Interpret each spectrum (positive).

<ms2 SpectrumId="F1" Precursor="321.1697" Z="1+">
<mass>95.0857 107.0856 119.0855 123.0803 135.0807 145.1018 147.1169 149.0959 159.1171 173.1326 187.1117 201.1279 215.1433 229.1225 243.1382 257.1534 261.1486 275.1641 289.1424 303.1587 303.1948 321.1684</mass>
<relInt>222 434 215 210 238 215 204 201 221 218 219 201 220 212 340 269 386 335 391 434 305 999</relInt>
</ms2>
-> Ion C18H25O5+, likely [M+H]+ of C18H24O5; structure open. Eluted at 8.6 min.
Peak formulas, by exact mass: 321.1684: C18H25O5+ (precursor) | 303.1587: C18H23O4+ loss of H2O | 275.1641: C17H23O3+ loss of CH2O2 | 261.1486: C16H21O3+ loss of C2H4O2 | 257.1534: C17H21O2+ loss of CH2O2 + H2O | 243.1382: C16H19O2+ loss of C2H6O3 | 229.1225: C15H17O2+ loss of C3H8O3 | 215.1433: C15H19O+ | 201.1279: C14H17O+ | 187.1117: C13H15O+ | 173.1326: C13H17+ | 159.1171: C12H15+ | 149.0959: C10H13O+ | 147.1169: C11H15+ | 145.1018: C11H13+ | 135.0807: C9H11O+ | 123.0803: C8H11O+ | 119.0855: C9H11+ | 107.0856: C8H11+ | 95.0857: C7H11+

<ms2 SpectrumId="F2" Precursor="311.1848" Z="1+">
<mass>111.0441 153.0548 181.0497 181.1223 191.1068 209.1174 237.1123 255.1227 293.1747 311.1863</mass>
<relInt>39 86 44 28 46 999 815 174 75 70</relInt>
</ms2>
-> Ion C17H27O5+, likely [M+H]+ of C17H26O5; structure open. Eluted at 9.2 min.
Peak formulas, by exact mass: 311.1863: C17H27O5+ (precursor) | 293.1747: C17H25O4+ loss of H2O | 255.1227: C13H19O5+ loss of C4H8 | 237.1123: C13H17O4+ loss of C4H10O | 209.1174: C12H17O3+ | 191.1068: C12H15O2+ | 181.0497: C9H9O4+ | 153.0548: C8H9O3+

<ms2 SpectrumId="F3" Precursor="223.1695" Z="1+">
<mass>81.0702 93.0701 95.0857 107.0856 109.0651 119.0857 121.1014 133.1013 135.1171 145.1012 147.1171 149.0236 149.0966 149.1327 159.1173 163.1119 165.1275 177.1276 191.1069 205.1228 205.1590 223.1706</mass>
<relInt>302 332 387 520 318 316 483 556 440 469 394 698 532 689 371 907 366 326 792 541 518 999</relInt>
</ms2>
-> Ion C14H23O2+, likely [M+H]+ of C14H22O2; structure open. Eluted at 8.8 min.
Peak formulas, by exact mass: 223.1706: C14H23O2+ (precursor) | 205.1590: C14H21O+ loss of H2O | 177.1276: C12H17O+ loss of C2H6O | 165.1275: C11H17O+ loss of C3H6O | 163.1119: C11H15O+ loss of C3H8O | 159.1173: C12H15+ loss of C2H8O2 | 149.1327: C11H17+ loss of C3H6O2 | 149.0966: C10H13O+ loss of C4H10O | 147.1171: C11H15+ loss of C3H8O2 | 145.1012: C11H13+ loss of C3H10O2 | 135.1171: C10H15+ loss of C4H8O2 | 133.1013: C10H13+ loss of C4H10O2 | 121.1014: C9H13+ | 119.0857: C9H11+ | 109.0651: C7H9O+ | 107.0856: C8H11+ | 95.0857: C7H11+ | 93.0701: C7H9+ | 81.0702: C6H9+

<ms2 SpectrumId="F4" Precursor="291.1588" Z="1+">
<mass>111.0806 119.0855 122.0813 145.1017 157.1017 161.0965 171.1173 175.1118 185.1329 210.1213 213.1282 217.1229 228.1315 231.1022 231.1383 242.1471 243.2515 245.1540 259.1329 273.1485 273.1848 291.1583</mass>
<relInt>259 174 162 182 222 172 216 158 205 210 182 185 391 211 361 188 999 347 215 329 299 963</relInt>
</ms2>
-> Tentative composition C17H23O4+. Eluted at 8.8 min.
Peak formulas, by exact mass: 291.1583: C17H23O4+ (precursor) | 273.1485: C17H21O3+ loss of H2O | 259.1329: C16H19O3+ loss of CH4O | 245.1540: C16H21O2+ loss of CH2O2 | 231.1383: C15H19O2+ loss of C2H4O2 | 231.1022: C14H15O3+ loss of C3H8O | 217.1229: C14H17O2+ loss of C3H6O2 | 213.1282: C15H17O+ loss of C2H6O3 | 185.1329: C14H17+ | 175.1118: C12H15O+ | 171.1173: C13H15+ | 161.0965: C11H13O+ | 157.1017: C12H13+ | 145.1017: C11H13+ | 119.0855: C9H11+ | 111.0806: C7H11O+

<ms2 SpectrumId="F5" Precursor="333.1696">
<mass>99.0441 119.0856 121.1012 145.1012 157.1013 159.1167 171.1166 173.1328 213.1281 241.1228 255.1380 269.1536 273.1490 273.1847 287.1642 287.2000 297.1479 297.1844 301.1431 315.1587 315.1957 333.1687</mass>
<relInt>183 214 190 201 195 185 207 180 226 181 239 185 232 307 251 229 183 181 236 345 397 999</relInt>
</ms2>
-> Composition C19H25O5+; not identified further. This scan alone may not settle the call. Eluted at 8.7 min.
Peak formulas, by exact mass: 333.1687: C19H25O5+ (precursor) | 315.1587: C19H23O4+ loss of H2O | 301.1431: C18H21O4+ loss of CH4O | 297.1479: C19H21O3+ loss of 2 H2O | 287.1642: C18H23O3+ loss of CH2O2 | 273.1490: C17H21O3+ loss of C2H4O2 | 269.1536: C18H21O2+ loss of CH2O2 + H2O | 255.1380: C17H19O2+ loss of C2H6O3 | 241.1228: C16H17O2+ loss of C3H8O3 | 213.1281: C15H17O+ | 173.1328: C13H17+ | 171.1166: C13H15+ | 159.1167: C12H15+ | 157.1013: C12H13+ | 145.1012: C11H13+ | 121.1012: C9H13+ | 119.0856: C9H11+ | 99.0441: C5H7O2+

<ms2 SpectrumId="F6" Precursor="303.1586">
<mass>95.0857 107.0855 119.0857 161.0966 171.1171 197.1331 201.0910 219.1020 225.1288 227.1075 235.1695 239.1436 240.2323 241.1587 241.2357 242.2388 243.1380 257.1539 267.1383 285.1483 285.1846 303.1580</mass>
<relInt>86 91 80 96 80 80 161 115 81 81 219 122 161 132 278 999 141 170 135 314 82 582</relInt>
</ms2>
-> Composition C18H23O4+; not identified further. Eluted at 8.7 min.
Peak formulas, by exact mass: 303.1580: C18H23O4+ (precursor) | 285.1483: C18H21O3+ loss of H2O | 267.1383: C18H19O2+ loss of 2 H2O | 257.1539: C17H21O2+ loss of CH2O2 | 243.1380: C16H19O2+ loss of C2H4O2 | 241.1587: C17H21O+ loss of CH2O3 | 239.1436: C17H19O+ loss of CH2O2 + H2O | 227.1075: C15H15O2+ loss of C3H8O2 | 219.1020: C13H15O3+ loss of C5H8O | 201.0910: C13H13O2+ | 197.1331: C15H17+ | 171.1171: C13H15+ | 161.0966: C11H13O+ | 119.0857: C9H11+ | 107.0855: C8H11+ | 95.0857: C7H11+

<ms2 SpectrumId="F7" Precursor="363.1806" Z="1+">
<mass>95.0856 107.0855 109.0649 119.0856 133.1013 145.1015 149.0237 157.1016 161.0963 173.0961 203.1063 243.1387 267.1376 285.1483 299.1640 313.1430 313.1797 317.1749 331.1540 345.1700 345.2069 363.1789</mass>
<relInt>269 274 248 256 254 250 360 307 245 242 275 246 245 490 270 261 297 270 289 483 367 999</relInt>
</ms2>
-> Ion C20H27O6+, likely [M+H]+ of C20H26O6; structure open. Eluted at 8.8 min.
Peak formulas, by exact mass: 363.1789: C20H27O6+ (precursor) | 345.1700: C20H25O5+ loss of H2O | 331.1540: C19H23O5+ loss of CH4O | 317.1749: C19H25O4+ loss of CH2O2 | 313.1430: C19H21O4+ loss of CH6O2 | 299.1640: C19H23O3+ loss of CH2O2 + H2O | 285.1483: C18H21O3+ loss of C2H6O3 | 267.1376: C18H19O2+ loss of C2H8O4 | 243.1387: C16H19O2+ | 203.1063: C13H15O2+ | 173.0961: C12H13O+ | 161.0963: C11H13O+ | 157.1016: C12H13+ | 149.0237: C8H5O3+ | 145.1015: C11H13+ | 133.1013: C10H13+ | 119.0856: C9H11+ | 109.0649: C7H9O+ | 107.0855: C8H11+ | 95.0856: C7H11+

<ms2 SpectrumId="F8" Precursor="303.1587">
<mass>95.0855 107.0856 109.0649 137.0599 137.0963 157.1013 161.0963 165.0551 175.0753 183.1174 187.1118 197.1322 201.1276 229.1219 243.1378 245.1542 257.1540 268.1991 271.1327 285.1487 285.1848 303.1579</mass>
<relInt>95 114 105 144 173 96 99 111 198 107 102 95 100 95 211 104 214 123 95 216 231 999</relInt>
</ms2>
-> Composition C18H23O4+; not identified further. Eluted at 9.2 min.
Peak formulas, by exact mass: 303.1579: C18H23O4+ (precursor) | 285.1487: C18H21O3+ loss of H2O | 271.1327: C17H19O3+ loss of CH4O | 257.1540: C17H21O2+ loss of CH2O2 | 245.1542: C16H21O2+ loss of C2H2O2 | 243.1378: C16H19O2+ loss of C2H4O2 | 229.1219: C15H17O2+ loss of C3H6O2 | 201.1276: C14H17O+ | 197.1322: C15H17+ | 187.1118: C13H15O+ | 183.1174: C14H15+ | 175.0753: C11H11O2+ | 165.0551: C9H9O3+ | 161.0963: C11H13O+ | 157.1013: C12H13+ | 137.0963: C9H13O+ | 137.0599: C8H9O2+ | 109.0649: C7H9O+ | 107.0856: C8H11+ | 95.0855: C7H11+

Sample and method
Source given for the study: environmental samples
MS platform: Q-Exactive
Study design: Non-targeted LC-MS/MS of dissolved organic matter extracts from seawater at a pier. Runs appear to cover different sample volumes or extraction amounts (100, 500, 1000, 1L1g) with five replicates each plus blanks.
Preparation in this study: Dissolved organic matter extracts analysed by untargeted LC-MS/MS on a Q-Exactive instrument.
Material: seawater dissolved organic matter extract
Method: Q-Exactive LC-MS/MS
Title: DOM Scripps Pier - 02162016
Keywords: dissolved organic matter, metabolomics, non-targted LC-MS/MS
